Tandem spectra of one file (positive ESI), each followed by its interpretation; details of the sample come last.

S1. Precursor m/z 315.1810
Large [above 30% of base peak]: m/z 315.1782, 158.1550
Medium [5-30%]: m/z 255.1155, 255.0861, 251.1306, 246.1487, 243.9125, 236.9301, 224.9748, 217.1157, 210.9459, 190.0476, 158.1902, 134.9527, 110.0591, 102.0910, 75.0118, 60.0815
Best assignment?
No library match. No confident formula. Eluted at 13.1 min.

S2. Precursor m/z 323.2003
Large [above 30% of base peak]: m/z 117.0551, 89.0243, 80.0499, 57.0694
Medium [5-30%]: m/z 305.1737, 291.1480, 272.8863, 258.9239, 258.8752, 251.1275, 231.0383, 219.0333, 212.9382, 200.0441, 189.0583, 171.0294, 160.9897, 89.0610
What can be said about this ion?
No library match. Formula candidates: C15H32O5P+, score 0.08. Eluted at 13.3 min.

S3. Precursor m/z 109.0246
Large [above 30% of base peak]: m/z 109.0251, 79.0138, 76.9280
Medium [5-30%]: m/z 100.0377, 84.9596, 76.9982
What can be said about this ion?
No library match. No confident formula. Neutral losses: CH2O to 79.0138, CH4O to 76.9982. Eluted at 13.8 min.

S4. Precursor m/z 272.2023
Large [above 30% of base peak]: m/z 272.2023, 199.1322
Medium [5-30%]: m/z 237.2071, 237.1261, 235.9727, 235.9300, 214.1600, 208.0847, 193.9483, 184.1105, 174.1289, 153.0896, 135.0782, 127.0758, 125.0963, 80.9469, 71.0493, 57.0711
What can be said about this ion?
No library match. No confident formula. Eluted at 13.6 min.

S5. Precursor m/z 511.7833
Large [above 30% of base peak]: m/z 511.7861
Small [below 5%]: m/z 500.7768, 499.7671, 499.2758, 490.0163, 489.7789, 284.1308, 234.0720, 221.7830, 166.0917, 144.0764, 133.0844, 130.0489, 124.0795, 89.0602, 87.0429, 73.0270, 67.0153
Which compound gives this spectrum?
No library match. No confident formula. Eluted at 12.8 min.

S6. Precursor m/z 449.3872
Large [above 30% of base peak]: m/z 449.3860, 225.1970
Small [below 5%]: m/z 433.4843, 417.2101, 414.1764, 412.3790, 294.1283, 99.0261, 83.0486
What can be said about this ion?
[2M+H]+ of C13H24N2O; a weak lead is Dicyclohexylurea, O=C(NC1CCCCC1)NC1CCCCC1 or something close to it. This ion alone may not settle the call. (p = 0.69). Eluted at 13.5 min.
Peak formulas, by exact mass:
83.0486 = C5H7O+
225.1970 = C13H25N2O+
449.3860 = C26H49N4O2+ precursor

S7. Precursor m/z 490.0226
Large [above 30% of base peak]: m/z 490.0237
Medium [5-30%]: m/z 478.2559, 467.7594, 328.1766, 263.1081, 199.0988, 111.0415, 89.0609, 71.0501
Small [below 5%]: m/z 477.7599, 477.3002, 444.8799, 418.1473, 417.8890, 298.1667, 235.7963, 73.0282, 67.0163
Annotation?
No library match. No confident formula. Eluted at 12.7 min.

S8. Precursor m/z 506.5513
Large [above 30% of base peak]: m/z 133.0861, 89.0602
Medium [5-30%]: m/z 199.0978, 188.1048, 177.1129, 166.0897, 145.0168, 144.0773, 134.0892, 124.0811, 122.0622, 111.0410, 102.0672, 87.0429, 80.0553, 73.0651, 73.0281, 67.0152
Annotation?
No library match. No confident formula. Eluted at 12.9 min.

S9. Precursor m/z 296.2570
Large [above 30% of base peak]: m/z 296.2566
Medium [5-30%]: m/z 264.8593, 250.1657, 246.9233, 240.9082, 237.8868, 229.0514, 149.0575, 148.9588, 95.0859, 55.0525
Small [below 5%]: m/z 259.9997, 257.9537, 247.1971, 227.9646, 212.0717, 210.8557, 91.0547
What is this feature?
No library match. No confident formula. Eluted at 13.7 min.

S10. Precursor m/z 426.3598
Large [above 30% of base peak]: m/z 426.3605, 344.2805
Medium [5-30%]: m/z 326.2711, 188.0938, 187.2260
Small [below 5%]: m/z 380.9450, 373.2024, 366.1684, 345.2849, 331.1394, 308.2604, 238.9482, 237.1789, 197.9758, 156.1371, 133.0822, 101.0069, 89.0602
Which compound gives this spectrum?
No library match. Formula candidates: C25H48NO4+, score 0.35. Eluted at 13.1 min.

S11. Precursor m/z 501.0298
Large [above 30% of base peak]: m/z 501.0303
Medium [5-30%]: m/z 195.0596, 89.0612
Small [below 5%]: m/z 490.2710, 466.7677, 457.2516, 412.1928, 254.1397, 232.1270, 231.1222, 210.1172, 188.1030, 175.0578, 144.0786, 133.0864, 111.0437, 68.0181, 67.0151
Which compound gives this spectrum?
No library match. No confident formula. Eluted at 12.8 min.

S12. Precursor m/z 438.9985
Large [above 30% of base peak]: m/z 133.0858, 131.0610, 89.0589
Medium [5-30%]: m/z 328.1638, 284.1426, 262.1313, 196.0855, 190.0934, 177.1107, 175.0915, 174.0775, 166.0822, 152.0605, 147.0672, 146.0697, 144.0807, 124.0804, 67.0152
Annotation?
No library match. No confident formula. Eluted at 12.5 min.

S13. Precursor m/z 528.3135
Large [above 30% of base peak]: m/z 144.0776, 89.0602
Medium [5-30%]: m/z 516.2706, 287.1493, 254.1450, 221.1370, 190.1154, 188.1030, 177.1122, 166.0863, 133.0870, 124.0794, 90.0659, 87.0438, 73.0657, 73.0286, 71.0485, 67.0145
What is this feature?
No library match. No confident formula. Eluted at 13.0 min.

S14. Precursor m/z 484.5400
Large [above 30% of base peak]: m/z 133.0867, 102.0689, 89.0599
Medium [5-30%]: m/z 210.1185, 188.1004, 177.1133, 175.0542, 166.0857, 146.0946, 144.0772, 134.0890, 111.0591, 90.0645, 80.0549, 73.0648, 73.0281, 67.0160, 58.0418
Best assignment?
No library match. No confident formula. Eluted at 12.8 min.

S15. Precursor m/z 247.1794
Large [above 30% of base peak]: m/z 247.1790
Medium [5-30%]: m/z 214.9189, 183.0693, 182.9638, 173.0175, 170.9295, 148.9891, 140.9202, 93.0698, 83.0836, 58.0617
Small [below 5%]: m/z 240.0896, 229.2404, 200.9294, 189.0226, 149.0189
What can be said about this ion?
Ion formula C13H24N2NaO+; adduct and structure open. This ion alone may not settle the call. Eluted at 13.4 min.

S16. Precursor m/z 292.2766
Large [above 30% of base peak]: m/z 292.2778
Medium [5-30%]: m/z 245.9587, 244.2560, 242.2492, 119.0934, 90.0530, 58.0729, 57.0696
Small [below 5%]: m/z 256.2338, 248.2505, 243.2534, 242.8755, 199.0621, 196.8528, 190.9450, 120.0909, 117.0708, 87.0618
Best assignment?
Ion formula probably C16H36NO3+. The selected precursor is its M+2 isotope peak. Eluted at 14.0 min.

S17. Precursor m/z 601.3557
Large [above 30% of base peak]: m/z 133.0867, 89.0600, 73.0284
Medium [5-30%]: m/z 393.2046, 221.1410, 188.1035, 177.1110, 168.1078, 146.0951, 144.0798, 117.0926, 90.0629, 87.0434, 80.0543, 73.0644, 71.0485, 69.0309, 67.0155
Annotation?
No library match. No confident formula. Eluted at 12.7 min.

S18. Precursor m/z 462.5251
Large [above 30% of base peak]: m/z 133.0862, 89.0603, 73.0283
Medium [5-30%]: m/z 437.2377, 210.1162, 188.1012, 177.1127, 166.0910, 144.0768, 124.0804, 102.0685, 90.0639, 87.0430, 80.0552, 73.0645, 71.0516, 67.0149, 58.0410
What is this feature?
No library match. No confident formula. Eluted at 12.7 min.

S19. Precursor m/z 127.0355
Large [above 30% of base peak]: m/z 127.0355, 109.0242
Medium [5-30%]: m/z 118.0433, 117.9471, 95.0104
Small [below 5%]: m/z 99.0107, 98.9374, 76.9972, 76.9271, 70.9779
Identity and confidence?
Likely magnesium adduct ion: MgC3H7N2O2+. This scan alone may not settle the call. (p = 0.65). Eluted at 13.7 min.

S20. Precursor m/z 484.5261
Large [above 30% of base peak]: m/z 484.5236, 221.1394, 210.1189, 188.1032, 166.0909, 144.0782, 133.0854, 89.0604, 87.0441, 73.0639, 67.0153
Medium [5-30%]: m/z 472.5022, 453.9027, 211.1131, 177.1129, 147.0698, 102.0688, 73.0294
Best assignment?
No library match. No confident formula. Eluted at 12.7 min.

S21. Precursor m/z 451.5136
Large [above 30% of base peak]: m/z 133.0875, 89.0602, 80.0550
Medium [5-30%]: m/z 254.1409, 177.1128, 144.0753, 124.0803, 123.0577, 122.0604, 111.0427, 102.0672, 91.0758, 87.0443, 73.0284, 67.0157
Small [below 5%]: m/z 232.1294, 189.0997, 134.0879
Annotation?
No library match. No confident formula. Eluted at 12.6 min.

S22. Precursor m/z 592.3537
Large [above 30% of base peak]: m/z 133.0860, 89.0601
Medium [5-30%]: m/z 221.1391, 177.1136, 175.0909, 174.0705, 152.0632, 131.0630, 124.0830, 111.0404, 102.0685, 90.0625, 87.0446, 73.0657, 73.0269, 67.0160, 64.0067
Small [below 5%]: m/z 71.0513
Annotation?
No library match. No confident formula. Eluted at 12.6 min.

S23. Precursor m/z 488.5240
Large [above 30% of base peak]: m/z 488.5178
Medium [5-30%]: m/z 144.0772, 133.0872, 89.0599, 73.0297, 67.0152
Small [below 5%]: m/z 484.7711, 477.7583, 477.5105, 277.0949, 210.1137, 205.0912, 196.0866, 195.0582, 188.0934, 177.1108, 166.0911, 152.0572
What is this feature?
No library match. No confident formula. Eluted at 12.7 min.

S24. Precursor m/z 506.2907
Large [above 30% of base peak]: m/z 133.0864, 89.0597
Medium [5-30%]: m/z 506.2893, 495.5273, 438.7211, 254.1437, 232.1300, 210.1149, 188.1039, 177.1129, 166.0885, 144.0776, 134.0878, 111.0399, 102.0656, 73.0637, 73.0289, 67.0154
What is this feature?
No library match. No confident formula. Eluted at 12.8 min.

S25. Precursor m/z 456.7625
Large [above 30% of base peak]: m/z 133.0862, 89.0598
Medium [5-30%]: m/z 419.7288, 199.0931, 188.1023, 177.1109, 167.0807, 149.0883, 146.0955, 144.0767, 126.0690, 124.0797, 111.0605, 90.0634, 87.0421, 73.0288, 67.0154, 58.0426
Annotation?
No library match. No confident formula. Eluted at 12.6 min.

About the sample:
Source: Mus musculus
Mass spectrometer: 6545 Q-TOF LC/MS
Run details: latitude and longitude as deposited: 40.00 N, 83.02 W; material: bronchoalveolar lavage fluid; treatment: ARDS, sham treatment; extract: chloroform-methanol-water (1:3:1); health: ARDS
Study: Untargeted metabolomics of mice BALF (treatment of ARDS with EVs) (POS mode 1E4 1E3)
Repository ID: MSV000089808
